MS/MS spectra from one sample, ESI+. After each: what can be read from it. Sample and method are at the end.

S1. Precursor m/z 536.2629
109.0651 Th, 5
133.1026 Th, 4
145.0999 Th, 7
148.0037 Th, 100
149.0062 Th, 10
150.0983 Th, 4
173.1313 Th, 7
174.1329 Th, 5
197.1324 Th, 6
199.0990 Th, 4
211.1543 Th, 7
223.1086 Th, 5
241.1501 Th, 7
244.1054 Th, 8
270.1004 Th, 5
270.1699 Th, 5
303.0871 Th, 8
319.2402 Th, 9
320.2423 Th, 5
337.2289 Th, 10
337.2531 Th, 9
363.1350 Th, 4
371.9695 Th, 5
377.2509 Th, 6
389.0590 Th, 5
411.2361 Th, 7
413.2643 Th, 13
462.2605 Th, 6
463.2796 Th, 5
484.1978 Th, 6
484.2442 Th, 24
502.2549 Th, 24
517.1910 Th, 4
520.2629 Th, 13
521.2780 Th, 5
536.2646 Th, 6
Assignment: Ion formula probably C26H43NNaO7S+. RT 3.8 min.

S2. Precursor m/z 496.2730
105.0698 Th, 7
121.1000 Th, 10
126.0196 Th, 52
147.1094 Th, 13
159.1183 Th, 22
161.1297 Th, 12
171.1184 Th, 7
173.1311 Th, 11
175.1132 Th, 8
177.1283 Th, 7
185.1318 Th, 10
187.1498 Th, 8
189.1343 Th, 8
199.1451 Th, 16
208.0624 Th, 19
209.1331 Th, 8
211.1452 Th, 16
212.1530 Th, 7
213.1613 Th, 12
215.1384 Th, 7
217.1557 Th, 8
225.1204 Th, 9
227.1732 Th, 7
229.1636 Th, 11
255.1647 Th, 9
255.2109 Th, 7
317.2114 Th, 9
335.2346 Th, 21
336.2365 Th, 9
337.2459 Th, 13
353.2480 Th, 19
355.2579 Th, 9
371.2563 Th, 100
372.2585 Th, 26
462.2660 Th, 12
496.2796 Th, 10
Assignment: Ion formula probably C26H42NO6S+. Class: Steroids and steroid derivatives. RT 4.2 min.

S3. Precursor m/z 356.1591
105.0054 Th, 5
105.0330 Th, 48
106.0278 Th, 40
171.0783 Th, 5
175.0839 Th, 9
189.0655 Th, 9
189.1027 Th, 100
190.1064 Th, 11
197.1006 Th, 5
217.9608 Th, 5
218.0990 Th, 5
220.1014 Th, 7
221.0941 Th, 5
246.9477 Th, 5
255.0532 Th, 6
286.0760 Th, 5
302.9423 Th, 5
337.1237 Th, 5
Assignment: Likely formula C19H21N3O4 ([M+H]+, ion C19H22N3O4+). RT 3.0 min.

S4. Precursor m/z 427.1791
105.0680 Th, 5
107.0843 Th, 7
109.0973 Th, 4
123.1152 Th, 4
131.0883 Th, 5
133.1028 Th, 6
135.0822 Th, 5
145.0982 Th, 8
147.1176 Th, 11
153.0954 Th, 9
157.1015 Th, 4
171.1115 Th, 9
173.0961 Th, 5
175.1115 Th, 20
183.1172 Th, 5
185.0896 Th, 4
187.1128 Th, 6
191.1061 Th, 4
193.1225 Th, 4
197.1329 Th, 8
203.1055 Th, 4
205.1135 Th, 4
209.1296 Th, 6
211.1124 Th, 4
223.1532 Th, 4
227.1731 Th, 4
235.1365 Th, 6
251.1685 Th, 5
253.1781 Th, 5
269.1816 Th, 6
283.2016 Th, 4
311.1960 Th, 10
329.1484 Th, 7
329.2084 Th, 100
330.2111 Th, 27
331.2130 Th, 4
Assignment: Likely formula C21H30O7S ([M+H]+, ion C21H31O7S+). Class: Steroids and steroid derivatives. RT 3.5 min.

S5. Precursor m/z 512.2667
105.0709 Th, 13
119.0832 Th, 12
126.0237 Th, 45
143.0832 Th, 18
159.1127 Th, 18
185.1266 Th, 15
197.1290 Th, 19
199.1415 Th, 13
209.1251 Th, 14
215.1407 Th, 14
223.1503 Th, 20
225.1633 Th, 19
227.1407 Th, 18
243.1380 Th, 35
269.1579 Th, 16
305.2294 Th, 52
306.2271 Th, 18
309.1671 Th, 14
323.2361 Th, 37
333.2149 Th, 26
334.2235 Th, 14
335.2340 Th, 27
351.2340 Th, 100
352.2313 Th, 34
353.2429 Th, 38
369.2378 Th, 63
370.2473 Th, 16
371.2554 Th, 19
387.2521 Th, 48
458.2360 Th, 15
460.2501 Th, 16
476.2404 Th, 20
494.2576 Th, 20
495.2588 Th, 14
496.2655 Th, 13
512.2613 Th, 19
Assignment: Likely formula C26H41NO7S ([M+H]+, ion C26H42NO7S+). RT 3.8 min.
Possible structures for C26H41NO7S [M+H]+ (probability): 0.11 CC(CCC(=O)NCCS(=O)(=O)O)C1CCC2C3C(O)CC4CC(=O)CCC4(C)C3CC(=O)C12C (in silico) | 0.89 none of these

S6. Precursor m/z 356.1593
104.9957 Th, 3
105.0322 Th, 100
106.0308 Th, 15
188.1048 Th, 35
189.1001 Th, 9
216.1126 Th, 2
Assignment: Likely formula C19H21N3O4 ([M+H]+, ion C19H22N3O4+). RT 3.1 min.
Possible structures for C19H21N3O4 [M+H]+ (probability): 0.17 O=C(NCCCCC(NC(=O)c1cccnc1)C(=O)O)c1ccccc1 (in silico) | 0.04 O=C(NCCCCC(NC(=O)c1ccccc1)C(=O)O)c1cccnc1 (in silico) | 0.79 none of these

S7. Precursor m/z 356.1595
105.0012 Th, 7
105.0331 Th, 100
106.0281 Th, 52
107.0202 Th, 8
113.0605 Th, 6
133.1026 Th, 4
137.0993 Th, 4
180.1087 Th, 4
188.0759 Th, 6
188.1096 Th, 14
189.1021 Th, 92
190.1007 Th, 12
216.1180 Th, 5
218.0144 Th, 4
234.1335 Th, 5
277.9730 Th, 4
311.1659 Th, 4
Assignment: Likely formula C19H21N3O4 ([M+H]+, ion C19H22N3O4+). RT 3.1 min.

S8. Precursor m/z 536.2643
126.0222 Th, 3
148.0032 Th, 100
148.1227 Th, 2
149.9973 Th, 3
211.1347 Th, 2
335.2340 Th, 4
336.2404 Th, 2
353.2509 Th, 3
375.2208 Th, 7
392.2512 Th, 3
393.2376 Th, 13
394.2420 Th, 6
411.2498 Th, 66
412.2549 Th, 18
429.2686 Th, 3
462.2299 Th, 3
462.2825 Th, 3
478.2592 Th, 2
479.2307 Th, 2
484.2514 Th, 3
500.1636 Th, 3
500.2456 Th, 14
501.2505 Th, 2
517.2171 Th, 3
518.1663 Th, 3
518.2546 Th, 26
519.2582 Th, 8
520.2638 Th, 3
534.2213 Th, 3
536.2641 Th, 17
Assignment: Tentatively CC(CCC(=O)NCCS(=O)(=O)O)C1CCC2C3C(O)CC4CC(O)CCC4(C)C3CC(=O)C12C or a related isomer (C26H43NO7S, [M+Na]+). Class: Steroids and steroid derivatives. RT 4.0 min.

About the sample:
Source given for the study: animalia
Instrument: maXis
Preparation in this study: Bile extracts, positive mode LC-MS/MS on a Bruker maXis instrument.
Material: bile
Method: positive mode LC-MS/MS, maXis
Dataset: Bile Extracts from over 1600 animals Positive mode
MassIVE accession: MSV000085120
